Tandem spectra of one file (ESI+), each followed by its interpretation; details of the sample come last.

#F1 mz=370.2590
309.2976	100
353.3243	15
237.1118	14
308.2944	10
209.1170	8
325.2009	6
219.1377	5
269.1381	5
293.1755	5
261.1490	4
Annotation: Ion formula probably C20H36NO5+. This scan alone may not settle the call. Much of the strong signal is not assigned to this ion. Retention 607 s.

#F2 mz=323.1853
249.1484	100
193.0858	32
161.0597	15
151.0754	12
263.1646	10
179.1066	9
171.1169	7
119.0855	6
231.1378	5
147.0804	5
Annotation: C18H27O5+; most likely C18H26O5 as [M+H]+. No structure assigned. (p = 0.86). Retention 608 s.
Peak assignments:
119.0855 = C9H11+
147.0804 = C10H11O+
151.0754 = C9H11O2+
161.0597 = C10H9O2+
171.1169 = C13H15+
179.1066 = C11H15O2+
193.0858 = C11H13O3+
231.1378 = C15H19O2+
249.1484 = C15H21O3+
263.1646 = C16H23O3+

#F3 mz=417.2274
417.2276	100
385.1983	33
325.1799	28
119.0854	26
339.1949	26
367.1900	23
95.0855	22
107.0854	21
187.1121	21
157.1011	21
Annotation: Ion formula probably C24H33O6+. (p = 0.87). Retention 610 s.
Peak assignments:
95.0855 = C7H11+
107.0854 = C8H11+
119.0854 = C9H11+
157.1011 = C12H13+
187.1121 = C13H15O+
325.1799 = C21H25O3+
339.1949 = C22H27O3+
367.1900 = C23H27O4+
417.2276 = precursor

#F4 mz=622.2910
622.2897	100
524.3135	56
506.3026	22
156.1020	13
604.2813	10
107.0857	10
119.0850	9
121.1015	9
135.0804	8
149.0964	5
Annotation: Precursor loses H2O to 604.2813, H3PO4 to 524.3135. Small ions: 156.1020 C8H14NO2+, 149.0964 C10H13O+, 135.0804 C9H11O+, 121.1015 C9H13+, 119.0850 C9H11+, 107.0857 C8H11+. Ranked ion formulas (unconfirmed): C33H46NNaO7P+ (100% of fragment height); C35H45NO7P+ (100% of fragment height). Retention 611 s.

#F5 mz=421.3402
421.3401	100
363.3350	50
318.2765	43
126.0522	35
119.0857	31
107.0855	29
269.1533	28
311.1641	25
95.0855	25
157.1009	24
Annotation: C23H46N2NaO3+; most likely C23H46N2O3 as [M+Na]+. No structure assigned. This scan alone may not settle the call. (p = 0.83). Retention 611 s.
Structure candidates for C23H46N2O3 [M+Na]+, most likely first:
pendecamaine, CCCCCCCCCCCCCCCC(=O)NCCC[N+](C)(C)CC(=O)[O-]: 0.40
not listed: 0.60
Peak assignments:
95.0855 = C7H11+
107.0855 = C8H11+
119.0857 = C9H11+
126.0522 = C4H9NNaO2+
157.1009 = C12H13+
318.2765 = C19H37NNaO+
363.3350 = C21H44N2NaO+
421.3401 = precursor

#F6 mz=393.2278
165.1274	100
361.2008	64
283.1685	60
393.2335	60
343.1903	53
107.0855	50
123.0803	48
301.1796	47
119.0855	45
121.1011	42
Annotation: Precursor loses CH4O to 361.2008. Ranked ion formulas (unconfirmed): C22H33O6+ (100% of fragment height). Assuming C22H33O6+: fragments: 361.2008 C21H29O5+, 343.1903 C21H27O4+, 301.1796 C19H25O3+, 283.1685 C19H23O2+, 165.1274 C11H17O+, 123.0803 C8H11O+, 121.1011 C9H13+, 119.0855 C9H11+, 107.0855 C8H11+. Retention 611 s.

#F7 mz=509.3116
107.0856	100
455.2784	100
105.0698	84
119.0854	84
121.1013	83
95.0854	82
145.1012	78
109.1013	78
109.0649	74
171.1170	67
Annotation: Ion formula probably C28H45O8+. (p = 0.80). Retention 614 s.
Peak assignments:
95.0854 = C7H11+
105.0698 = C8H9+
107.0856 = C8H11+
109.0649 = C7H9O+
109.1013 = C8H13+
119.0854 = C9H11+
121.1013 = C9H13+
145.1012 = C11H13+
171.1170 = C13H15+
455.2784 = C28H39O5+

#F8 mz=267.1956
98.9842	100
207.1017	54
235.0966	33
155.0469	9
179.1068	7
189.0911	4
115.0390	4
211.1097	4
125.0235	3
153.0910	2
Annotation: Ion formula C16H27O3+; adduct and structure open. This scan alone may not settle the call. Much of the strong signal is not assigned to this ion. Retention 615 s.

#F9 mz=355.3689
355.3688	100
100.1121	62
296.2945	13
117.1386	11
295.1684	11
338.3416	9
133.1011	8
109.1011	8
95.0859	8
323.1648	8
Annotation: [M+H]+ of C22H46N2O; a weak lead is N-(6-aminohexyl)hexadecanamide, CCCCCCCCCCCCCCCC(=O)NCCCCCCN or something close to it. (p = 0.52). Retention 615 s.
Structure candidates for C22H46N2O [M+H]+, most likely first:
N-(6-aminohexyl)hexadecanamide, CCCCCCCCCCCCCCCC(=O)NCCCCCCN: 0.23
not listed: 0.77
Peak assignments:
95.0859 = C7H11+
100.1121 = C6H14N+
109.1011 = C8H13+
117.1386 = C6H17N2+
133.1011 = C10H13+
296.2945 = C19H38NO+
338.3416 = C22H44NO+
355.3688 = precursor

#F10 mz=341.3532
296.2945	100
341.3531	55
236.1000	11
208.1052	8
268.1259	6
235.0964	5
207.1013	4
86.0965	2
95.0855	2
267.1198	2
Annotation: [M+H]+ of C21H44N2O; a weak lead is N-[3-(dimethylamino)propyl]hexadecanamide, CCCCCCCCCCCCCCCC(=O)NCCCN(C)C or something close to it. Class: Fatty Acyls. (p = 0.57). Retention 615 s.
Structure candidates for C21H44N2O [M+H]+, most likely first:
N-[3-(dimethylamino)propyl]hexadecanamide, CCCCCCCCCCCCCCCC(=O)NCCCN(C)C: 0.57
not listed: 0.43
Peak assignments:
296.2945 = C19H38NO+
341.3531 = precursor

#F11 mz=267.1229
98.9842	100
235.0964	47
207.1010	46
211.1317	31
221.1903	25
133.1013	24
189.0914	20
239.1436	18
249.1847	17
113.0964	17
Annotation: Ion formula probably C14H19O5+. (p = 0.75). Retention 617 s.
Peak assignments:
113.0964 = C7H13O+
133.1013 = C10H13+
189.0914 = C12H13O2+
207.1010 = C12H15O3+
235.0964 = C13H15O4+

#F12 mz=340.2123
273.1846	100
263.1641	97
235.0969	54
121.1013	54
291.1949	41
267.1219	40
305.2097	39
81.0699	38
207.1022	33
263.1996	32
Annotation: Ion formula probably C18H30NO5+. (p = 0.72). Retention 617 s.
Structure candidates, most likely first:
C=C1CCC2C(C)(COC(C)=O)C(=O)CCC2(C)C1C(=O)OC as [M+NH4]+: 0.20
CCNC(=O)OC1CCC2(C)C3CC(=O)OC3CCC2C1(C)CO as [M+H]+: 0.03
not listed: 0.77
Peak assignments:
81.0699 = C6H9+
121.1013 = C9H13+
207.1022 = C12H15O3+
263.1641 = C16H23O3+
263.1996 = C17H27O2+
267.1219 = C14H19O5+

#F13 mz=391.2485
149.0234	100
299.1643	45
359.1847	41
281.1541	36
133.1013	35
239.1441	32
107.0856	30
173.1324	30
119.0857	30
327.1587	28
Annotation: Ion formula probably C23H35O5+. (p = 0.54). Retention 618 s.
Peak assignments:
107.0856 = C8H11+
119.0857 = C9H11+
133.1013 = C10H13+
149.0234 = C8H5O3+
173.1324 = C13H17+

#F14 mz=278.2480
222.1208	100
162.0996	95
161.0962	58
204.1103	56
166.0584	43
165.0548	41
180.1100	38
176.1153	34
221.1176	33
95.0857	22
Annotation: Ion formula probably C18H32NO+. Much of the strong signal is not assigned to this ion. Retention 621 s.

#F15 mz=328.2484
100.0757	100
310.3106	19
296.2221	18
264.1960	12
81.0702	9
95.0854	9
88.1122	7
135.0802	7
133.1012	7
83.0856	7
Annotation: Ion formula probably C18H34NO4+. (p = 0.84). Retention 622 s.
Peak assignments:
81.0702 = C6H9+
83.0856 = C6H11+
88.1122 = C5H14N+
95.0854 = C7H11+
100.0757 = C5H10NO+
133.1012 = C10H13+
135.0802 = C9H11O+
264.1960 = C16H26NO2+
296.2221 = C17H30NO3+

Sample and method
Source given for the study: environmental samples
Acquired on: Q Exactive
Study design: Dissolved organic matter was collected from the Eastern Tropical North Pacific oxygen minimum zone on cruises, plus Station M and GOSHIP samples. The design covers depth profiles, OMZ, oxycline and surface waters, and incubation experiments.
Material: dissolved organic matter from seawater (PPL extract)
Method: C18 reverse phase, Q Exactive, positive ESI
Extract: solid phase extraction (PPL), methanol
Study: Lab ETNP 2017 and 2018
